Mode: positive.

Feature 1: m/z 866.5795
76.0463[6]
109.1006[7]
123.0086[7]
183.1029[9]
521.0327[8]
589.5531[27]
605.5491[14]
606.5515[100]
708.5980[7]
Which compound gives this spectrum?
Tentative composition C45H86O13P+. What was isolated is the M+1 isotope of that ion.

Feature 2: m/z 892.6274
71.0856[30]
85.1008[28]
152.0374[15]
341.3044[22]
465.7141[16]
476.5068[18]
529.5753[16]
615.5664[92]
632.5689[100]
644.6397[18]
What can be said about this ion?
No formula scored well. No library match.

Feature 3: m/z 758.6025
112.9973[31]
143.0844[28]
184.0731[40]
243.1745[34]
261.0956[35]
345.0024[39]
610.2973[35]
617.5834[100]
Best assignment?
Tentative composition C43H85NO7P+.
Peak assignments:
143.0844: C11H11+
184.0731: C5H15NO4P+
243.1745: C17H23O+
617.5834: C41H77O3+

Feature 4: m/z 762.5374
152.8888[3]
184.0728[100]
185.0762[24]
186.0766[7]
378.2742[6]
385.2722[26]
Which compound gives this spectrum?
Tentative composition C44H77NO7P+.
Peak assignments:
184.0728: C5H15NO4P+
378.2742: C19H41NO4P+
385.2722: C25H37O3+

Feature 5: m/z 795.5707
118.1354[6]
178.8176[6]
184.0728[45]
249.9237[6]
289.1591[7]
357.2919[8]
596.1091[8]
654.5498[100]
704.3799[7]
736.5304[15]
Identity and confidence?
Tentative composition C45H81NO8P+. What was isolated is the M+1 isotope of that ion.

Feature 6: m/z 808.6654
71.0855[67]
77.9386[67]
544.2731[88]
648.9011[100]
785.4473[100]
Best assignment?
Tentative composition C48H90NO8+. This ion alone may not settle the call. Much of the strong signal is not assigned to this ion.

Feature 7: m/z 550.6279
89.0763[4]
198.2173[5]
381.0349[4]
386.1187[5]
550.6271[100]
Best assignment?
Tentative composition C38H80N+.

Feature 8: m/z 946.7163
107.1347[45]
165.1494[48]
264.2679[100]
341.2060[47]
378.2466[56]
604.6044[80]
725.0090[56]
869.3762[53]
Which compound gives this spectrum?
Probably Hex2Cer 40:1;O2, C52H99NO13, as [M+H]+.

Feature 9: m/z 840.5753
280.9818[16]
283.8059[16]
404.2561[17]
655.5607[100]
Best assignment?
Ion C46H83NO10P+, likely [M+H]+ of C46H82NO10P; structure open.
Peak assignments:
655.5607: C43H75O4+

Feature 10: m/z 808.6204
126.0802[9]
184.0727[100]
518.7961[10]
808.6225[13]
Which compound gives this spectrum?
Ion C47H87NO7P+, likely [M+H]+ of C47H86NO7P; structure open. Class: Glycerophospholipids.
Peak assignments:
184.0727: C5H15NO4P+
808.6225: C47H87NO7P+ (precursor)

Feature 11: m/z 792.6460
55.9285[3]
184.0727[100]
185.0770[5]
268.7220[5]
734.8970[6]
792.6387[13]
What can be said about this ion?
Tentatively the lipid PC O-36:0;O (C44H90NO8P, [M+H]+).
Peak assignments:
184.0727: C5H15NO4P+
792.6387: C44H91NO8P+ (precursor)

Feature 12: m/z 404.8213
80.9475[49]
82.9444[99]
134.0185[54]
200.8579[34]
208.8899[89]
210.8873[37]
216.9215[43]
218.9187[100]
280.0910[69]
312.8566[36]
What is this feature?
Reads as inorganic or metal-containing ion.

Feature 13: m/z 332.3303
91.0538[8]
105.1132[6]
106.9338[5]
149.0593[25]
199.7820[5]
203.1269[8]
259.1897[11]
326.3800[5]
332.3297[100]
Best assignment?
Tentative composition C23H42N+.

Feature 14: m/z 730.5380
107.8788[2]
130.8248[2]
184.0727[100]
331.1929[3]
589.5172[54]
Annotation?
Tentative composition C40H77NO8P+.
Peak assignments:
184.0727: C5H15NO4P+
589.5172: C38H69O4+

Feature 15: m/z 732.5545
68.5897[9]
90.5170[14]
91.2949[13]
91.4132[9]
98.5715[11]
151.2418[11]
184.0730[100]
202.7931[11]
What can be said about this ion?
Tentative composition C40H79NO8P+. This ion alone may not settle the call.
Peak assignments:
184.0730: C5H15NO4P+

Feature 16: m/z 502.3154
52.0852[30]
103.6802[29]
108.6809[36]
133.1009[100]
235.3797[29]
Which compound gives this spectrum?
Ion formula C29H44NO6+; adduct and structure open. A better scan would help confirm this. Much of the strong signal is not assigned to this ion.

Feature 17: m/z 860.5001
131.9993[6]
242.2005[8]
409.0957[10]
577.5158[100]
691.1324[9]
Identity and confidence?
Tentative composition C43H74NO16+.
Peak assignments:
409.0957: C15H21O13+
577.5158: C37H69O4+

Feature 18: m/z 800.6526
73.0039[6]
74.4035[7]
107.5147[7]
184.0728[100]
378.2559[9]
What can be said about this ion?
Ion C46H91NO7P+, likely [M+H]+ of C46H90NO7P; structure open.
Peak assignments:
184.0728: C5H15NO4P+

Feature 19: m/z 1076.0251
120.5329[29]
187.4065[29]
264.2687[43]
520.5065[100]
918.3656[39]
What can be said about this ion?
Tentative composition C68H135N2O6+. This ion alone may not settle the call. Much of the strong signal is not assigned to this ion.

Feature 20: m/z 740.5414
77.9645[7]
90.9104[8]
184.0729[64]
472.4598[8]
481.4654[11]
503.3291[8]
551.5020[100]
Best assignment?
Tentative composition C38H79NO10P+. Class: Glycerophospholipids.
Peak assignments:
184.0729: C5H15NO4P+
551.5020: C35H67O4+

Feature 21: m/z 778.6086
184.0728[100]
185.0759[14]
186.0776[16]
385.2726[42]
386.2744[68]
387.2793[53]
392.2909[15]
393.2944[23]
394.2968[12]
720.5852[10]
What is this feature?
No formula scored well. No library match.

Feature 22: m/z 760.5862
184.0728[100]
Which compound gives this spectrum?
Probably PC 34:1, C42H82NO8P, as [M+H]+. A better scan would help confirm this.
Peak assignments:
184.0728: C5H15NO4P+

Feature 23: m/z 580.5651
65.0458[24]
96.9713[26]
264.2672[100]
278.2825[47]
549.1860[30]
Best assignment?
Probably Cer 37:1;O2, C37H73NO3, as [M+H]+.
Peak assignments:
264.2672: C18H34N+
278.2825: C19H36N+

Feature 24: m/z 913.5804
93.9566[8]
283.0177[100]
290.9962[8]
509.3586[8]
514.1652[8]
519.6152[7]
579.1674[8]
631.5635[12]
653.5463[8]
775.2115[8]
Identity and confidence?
Probably PI 38:2, C47H87O13P, as [M+Na]+. This ion alone may not settle the call.
Peak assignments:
283.0177: C6H13NaO9P+

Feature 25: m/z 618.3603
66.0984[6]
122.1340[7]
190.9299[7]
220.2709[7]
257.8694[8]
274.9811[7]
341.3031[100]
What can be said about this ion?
Tentatively the lipid LPI 18:0 (C27H53O12P, [M+NH4]+).
Peak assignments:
341.3031: C21H41O3+

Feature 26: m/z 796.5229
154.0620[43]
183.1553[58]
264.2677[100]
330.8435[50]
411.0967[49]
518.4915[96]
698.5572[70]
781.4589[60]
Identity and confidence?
Probably SHexCer 34:1;O3, C40H77NO12S, as [M+H]+.
Peak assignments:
154.0620: C8H10O3+•
264.2677: C18H34N+
518.4915: C34H64NO2+
698.5572: C40H76NO8+ loss of H2O4S

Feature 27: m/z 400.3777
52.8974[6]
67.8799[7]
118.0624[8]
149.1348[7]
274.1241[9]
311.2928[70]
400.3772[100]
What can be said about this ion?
Tentative composition C24H50NO3+.
Peak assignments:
311.2928: C20H39O2+ loss of C4H11NO
400.3772: C24H50NO3+ (precursor)

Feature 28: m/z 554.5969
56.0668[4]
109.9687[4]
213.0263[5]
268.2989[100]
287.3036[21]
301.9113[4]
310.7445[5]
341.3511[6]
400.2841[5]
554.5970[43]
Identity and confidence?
Tentative formulas, best first: C35H76N3O+ 0.12. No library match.

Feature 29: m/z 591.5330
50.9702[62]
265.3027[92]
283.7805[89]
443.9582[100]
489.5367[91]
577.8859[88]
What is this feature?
Reads as inorganic or metal-containing ion.

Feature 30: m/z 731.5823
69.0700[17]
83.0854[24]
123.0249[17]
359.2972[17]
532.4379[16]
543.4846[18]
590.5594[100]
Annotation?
Precursor loses C2H8NO4P to 590.5594. No formula scored well. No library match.

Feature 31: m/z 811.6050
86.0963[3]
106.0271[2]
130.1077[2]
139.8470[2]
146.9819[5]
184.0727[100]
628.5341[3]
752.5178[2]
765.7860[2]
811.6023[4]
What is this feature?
Tentative composition C44H86NNaO8P+. What was isolated is the M+1 isotope of that ion.

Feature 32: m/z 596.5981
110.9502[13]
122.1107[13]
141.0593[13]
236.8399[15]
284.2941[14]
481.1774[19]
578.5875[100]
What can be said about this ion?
Probably Cer 38:0;O2, C38H77NO3, as [M+H]+.
Peak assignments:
284.2941: C18H38NO+
578.5875: C38H76NO2+ loss of H2O

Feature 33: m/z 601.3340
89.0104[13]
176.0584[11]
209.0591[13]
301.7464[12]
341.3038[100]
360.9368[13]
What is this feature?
Tentatively the lipid LPI 18:0 (C27H53O12P, [M+H]+).
Peak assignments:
209.0591: C14H9O2+
341.3038: C21H41O3+

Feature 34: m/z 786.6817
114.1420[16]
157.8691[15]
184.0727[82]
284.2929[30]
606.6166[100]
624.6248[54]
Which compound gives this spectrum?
Precursor loses C6H10O5 to 624.6248, C6H12O6 to 606.6166. No formula scored well. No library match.

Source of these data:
Source: Homo sapiens
Mass spectrometer: Thermo Q Exactive Orbitrap
Sample: material: prostate cancer cells; extract: butanol-methanol 1:1; genotype: THEM6 overexpression; strain: CWR22res; chromatography: Reversed phase; Acquity CSH C18 (100 x 2.1mm, 1.7um); condition: CWR22res_T6_OE
Data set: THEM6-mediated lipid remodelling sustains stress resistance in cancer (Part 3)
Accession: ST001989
